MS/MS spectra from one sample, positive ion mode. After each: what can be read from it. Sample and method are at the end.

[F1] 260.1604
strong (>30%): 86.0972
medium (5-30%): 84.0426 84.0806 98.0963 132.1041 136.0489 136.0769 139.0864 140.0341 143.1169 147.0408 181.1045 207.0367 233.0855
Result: Likely formula C11H21N3O4 ([M+H]+, ion C11H22N3O4+). Retention time: 1.2 min.
Chance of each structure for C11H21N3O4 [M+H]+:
  Gly-Ile-Ala, CCC(C)C(NC(=O)CN)C(=O)NC(C)C(=O)O 0.39
  Gly-Leu-Ala, CC(C)CC(NC(=O)CN)C(=O)NC(C)C(=O)O 0.09
  Ala-Gly-Ile, CCC(C)C(NC(=O)CNC(=O)C(C)N)C(=O)O 0.09
  leucyl-glutamine, CC(C)CC(N)C(=O)NC(CCC(N)=O)C(=O)O 0.03
  none of these 0.40

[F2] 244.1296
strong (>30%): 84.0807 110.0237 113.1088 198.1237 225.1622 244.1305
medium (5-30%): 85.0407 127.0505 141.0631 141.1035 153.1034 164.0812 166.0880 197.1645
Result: Ion formula C10H18N3O4+; adduct and structure open. A better scan would help confirm this. Retention time: 1.2 min.

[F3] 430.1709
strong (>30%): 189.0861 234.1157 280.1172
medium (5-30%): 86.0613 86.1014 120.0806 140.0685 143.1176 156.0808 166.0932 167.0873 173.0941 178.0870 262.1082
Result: Likely formula C19H27NO10 ([M+H]+, ion C19H28NO10+). A better scan would help confirm this. Retention time: 1.2 min.

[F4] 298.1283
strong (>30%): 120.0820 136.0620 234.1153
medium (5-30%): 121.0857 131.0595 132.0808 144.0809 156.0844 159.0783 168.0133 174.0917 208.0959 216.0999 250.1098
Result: Likely formula C14H19NO6 ([M+H]+, ion C14H20NO6+). A better scan would help confirm this. Retention time: 1.2 min.
Chance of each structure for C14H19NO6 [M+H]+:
  O=C(O)C(Cc1ccccc1)NCC(=O)C(O)C(O)CO 0.16
  O=C(O)C(Cc1ccccc1)NCC1(O)OCC(O)C1O 0.12
  none of these 0.72

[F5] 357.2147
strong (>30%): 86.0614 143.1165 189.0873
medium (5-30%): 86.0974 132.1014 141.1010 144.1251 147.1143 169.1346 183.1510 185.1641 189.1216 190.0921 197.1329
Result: Tentative composition C16H29N4O5+. A better scan would help confirm this. Retention time: 1.3 min.
Chance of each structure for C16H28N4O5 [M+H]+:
  Leu-Pro-Gln, CC(C)CC(N)C(=O)N1CCCC1C(=O)NC(CCC(N)=O)C(=O)O 0.10
  Ile-Pro-Gln, CCC(C)C(N)C(=O)N1CCCC1C(=O)NC(CCC(N)=O)C(=O)O 0.08
  none of these 0.82

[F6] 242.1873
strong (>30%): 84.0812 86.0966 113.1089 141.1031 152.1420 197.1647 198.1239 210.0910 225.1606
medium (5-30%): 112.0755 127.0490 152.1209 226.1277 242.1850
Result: Tentative composition C12H24N3O2+. A better scan would help confirm this. Retention time: 1.3 min.
Chance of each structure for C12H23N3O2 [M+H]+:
  3-(4-aminobutyl)-6-(2-methylpropyl)piperazine-2,5-dione, CC(C)CC1NC(=O)C(CCCCN)NC1=O 0.12
  none of these 0.88

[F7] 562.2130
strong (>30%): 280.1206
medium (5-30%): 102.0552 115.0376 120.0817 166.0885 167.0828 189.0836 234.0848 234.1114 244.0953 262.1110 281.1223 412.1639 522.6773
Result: Tentative composition C24H36NO14+. A better scan would help confirm this. Retention time: 1.3 min.

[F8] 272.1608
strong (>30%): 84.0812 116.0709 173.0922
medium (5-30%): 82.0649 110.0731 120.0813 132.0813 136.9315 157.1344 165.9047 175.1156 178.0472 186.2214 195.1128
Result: Tentative composition C12H22N3O4+. Retention time: 1.3 min.
Chance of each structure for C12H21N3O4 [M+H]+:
  Val-Gly-Pro, CC(C)C(N)C(=O)NCC(=O)N1CCCC1C(=O)O 0.39
  none of these 0.61

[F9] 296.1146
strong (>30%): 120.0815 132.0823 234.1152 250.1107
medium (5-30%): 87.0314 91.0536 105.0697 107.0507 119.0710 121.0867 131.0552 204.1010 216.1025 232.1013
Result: Losses from the precursor: CH2O2 to 250.1107. Likely formula C14H17NO6 ([M+H]+, ion C14H18NO6+). Retention time: 1.3 min.
Chance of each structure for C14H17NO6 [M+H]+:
  2-[[(1R)-1-carboxy-2-phenylethyl]amino]pentanedioic acid, O=C(O)CCC(NC(Cc1ccccc1)C(=O)O)C(=O)O 0.19
  none of these 0.81

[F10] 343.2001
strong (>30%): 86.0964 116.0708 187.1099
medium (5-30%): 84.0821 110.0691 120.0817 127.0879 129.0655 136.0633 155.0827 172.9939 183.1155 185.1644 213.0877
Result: Tentative composition C20H27N2O3+. A better scan would help confirm this. Retention time: 1.3 min.

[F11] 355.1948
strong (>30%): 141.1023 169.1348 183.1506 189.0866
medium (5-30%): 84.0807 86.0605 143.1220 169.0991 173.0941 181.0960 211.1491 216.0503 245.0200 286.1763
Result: Small ions: 86.0605 C4H8NO+, 84.0807 C5H10N+. Commonly read as 84.0807 (lysine or pipecolate immonium), though other structures fit. No formula scored well. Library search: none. Retention time: 1.3 min.

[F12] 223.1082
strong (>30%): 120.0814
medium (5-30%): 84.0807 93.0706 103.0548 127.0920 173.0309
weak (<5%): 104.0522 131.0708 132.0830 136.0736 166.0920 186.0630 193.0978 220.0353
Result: Likely formula C11H14N2O3 ([M+H]+, ion C11H15N2O3+). Likely class: Carboxylic acids and derivatives. Retention time: 1.3 min.
Chance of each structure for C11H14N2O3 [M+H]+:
  Glycyl-phenylalanine, NCC(=O)NC(Cc1ccccc1)C(=O)O 0.14
  none of these 0.86

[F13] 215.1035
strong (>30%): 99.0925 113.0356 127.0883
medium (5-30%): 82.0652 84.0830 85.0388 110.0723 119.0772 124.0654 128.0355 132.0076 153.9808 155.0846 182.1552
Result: Likely formula C9H14N2O4 ([M+H]+, ion C9H15N2O4+). A better scan would help confirm this. Retention time: 1.3 min.

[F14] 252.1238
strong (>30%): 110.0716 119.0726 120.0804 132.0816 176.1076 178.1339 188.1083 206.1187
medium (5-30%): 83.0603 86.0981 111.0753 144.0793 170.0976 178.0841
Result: Losses from the precursor: CH2O2 to 206.1187, CH2O2 + H2O to 188.1083. Likely formula C13H17NO4 ([M+H]+, ion C13H18NO4+). Retention time: 1.4 min.

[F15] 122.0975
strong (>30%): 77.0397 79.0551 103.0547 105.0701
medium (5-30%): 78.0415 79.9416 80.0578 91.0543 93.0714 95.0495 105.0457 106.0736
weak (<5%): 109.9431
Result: Losses from the precursor: C2H7N to 77.0397. Small ions: 105.0701 C8H9+, 93.0714 C7H9+, 91.0543 C7H7+, 79.0551 C6H7+, 77.0397 C6H5+. No formula scored well. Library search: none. Retention time: 1.4 min.

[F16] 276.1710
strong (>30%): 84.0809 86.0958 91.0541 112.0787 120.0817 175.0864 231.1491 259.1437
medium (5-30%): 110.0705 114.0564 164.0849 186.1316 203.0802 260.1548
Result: Likely formula C15H21N3O2 ([M+H]+, ion C15H22N3O2+). Retention time: 1.4 min.

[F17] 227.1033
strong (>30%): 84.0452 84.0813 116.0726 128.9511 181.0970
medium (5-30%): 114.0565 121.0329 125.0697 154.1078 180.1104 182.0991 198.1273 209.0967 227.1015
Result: Ion formula C10H15N2O4+; adduct and structure open. Some main peaks are unassigned, so the spectrum may be mixed. Retention time: 1.4 min.

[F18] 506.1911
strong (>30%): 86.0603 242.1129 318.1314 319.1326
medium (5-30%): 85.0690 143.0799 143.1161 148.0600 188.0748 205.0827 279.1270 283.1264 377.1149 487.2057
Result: Small ions: 86.0603 C4H8NO+. No formula scored well. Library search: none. Retention time: 1.4 min.

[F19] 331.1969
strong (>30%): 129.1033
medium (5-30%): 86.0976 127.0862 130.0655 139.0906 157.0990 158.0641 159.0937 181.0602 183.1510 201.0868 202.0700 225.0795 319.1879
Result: Likely formula C14H26N4O5 ([M+H]+, ion C14H27N4O5+). A better scan would help confirm this. Retention time: 1.5 min.

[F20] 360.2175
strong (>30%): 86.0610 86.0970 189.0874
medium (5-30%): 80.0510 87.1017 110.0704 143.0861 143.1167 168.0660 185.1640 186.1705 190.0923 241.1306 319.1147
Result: Tentative composition C21H30NO4+. A better scan would help confirm this. Some main peaks are unassigned, so the spectrum may be mixed. Retention time: 1.5 min.

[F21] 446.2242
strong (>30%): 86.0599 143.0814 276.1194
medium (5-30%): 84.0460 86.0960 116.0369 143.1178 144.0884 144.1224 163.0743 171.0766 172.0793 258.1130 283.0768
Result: Likely formula C18H31N5O8 ([M+H]+, ion C18H32N5O8+). A better scan would help confirm this. Retention time: 1.7 min.

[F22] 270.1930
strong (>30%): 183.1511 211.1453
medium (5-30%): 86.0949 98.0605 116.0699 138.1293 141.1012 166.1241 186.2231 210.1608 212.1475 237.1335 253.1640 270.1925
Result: [M+H]+ of C12H23N5O2; a weak lead is cyclo(L-Leu-Arg), CC(C)CC1NC(=O)C(CCCNC(=N)N)NC1=O or something close to it. Likely class: Carboxylic acids and derivatives. Retention time: 1.7 min.
Chance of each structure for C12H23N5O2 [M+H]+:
  cyclo(L-Leu-Arg), CC(C)CC1NC(=O)C(CCCNC(=N)N)NC1=O 0.59
  CCC(C)C1NC(=O)C(CCCNC(=N)N)NC1=O (in silico) 0.05
  none of these 0.36

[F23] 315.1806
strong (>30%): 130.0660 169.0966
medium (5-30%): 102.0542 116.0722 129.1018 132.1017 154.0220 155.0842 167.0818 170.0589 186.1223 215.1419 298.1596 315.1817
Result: Likely formula C17H22N4O2 ([M+H]+, ion C17H23N4O2+). A better scan would help confirm this. Retention time: 1.7 min.

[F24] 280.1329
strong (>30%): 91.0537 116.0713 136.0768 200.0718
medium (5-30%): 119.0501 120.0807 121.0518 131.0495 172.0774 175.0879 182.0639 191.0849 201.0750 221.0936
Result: Tentative composition C18H18NO2+. Retention time: 1.7 min.

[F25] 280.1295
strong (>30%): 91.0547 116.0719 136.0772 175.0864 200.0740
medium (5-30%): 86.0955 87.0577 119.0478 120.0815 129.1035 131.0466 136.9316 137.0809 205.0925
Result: Likely formula C13H17N3O4 ([M+H]+, ion C13H18N3O4+). Retention time: 1.8 min.
Chance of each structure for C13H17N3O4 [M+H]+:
  asparaginyl-phenylalanine, NC(=O)CC(N)C(=O)NC(Cc1ccccc1)C(=O)O 0.05
  NC(Cc1ccc(O)cc1)C(=O)NCC(=O)NCC=O 0.04
  3,6-diamino-7-(4-hydroxyphenyl)-4,5-dioxoheptanamide, NC(=O)CC(N)C(=O)C(=O)C(N)Cc1ccc(O)cc1 0.04
  none of these 0.87

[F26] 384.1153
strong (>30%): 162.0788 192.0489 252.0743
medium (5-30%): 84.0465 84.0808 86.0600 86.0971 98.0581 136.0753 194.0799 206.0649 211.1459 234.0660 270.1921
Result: Losses from the precursor: C5H8O4 to 252.0743. [M+H]+ of C14H17N5O8; best candidate, uncertain: S-N6-succinyladenosine, O=C(O)CC(Nc1ncnc2c1ncn2C1OC(CO)C(O)C1O)C(=O)O. Retention time: 1.8 min.
Chance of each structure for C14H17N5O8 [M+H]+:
  S-N6-succinyladenosine, O=C(O)CC(Nc1ncnc2c1ncn2C1OC(CO)C(O)C1O)C(=O)O 0.51
  Nc1nc2c(c(=O)[nH]1)n(CC=CC(=O)O)c(=O)n2C1OC(CO)C(O)C1O 0.06
  O=C(O)CN(CC(=O)O)c1ncnc2c1ncn2C1OC(CO)C(O)C1O 0.03
  none of these 0.40

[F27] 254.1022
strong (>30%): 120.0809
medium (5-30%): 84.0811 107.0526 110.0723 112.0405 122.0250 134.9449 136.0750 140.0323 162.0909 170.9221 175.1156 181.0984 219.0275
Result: Likely formula C12H15NO5 ([M+H]+, ion C12H16NO5+). Retention time: 1.8 min.

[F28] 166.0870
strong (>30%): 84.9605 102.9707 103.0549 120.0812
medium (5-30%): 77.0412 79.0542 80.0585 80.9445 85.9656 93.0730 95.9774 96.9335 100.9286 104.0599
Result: Losses from the precursor: CH2O2 to 120.0812. Likely Phenylalanine, NC(Cc1ccccc1)C(=O)O (C9H11NO2, [M+H]+). A better scan would help confirm this. Retention time: 1.9 min.
Chance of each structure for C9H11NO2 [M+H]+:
  Phenylalanine, NC(Cc1ccccc1)C(=O)O 0.75
  none of these 0.25

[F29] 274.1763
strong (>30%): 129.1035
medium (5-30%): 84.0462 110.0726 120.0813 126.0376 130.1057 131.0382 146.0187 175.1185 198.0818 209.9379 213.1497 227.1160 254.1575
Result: Likely formula C12H23N3O4 ([M+H]+, ion C12H24N3O4+). A better scan would help confirm this. Retention time: 1.9 min.

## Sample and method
MS platform: maXis
Preparation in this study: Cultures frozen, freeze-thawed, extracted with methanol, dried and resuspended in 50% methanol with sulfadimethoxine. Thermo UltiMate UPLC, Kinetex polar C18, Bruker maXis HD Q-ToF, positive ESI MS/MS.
Time: 72 h anaerobic incubation
Extract: methanol
Run type: medium control
Method: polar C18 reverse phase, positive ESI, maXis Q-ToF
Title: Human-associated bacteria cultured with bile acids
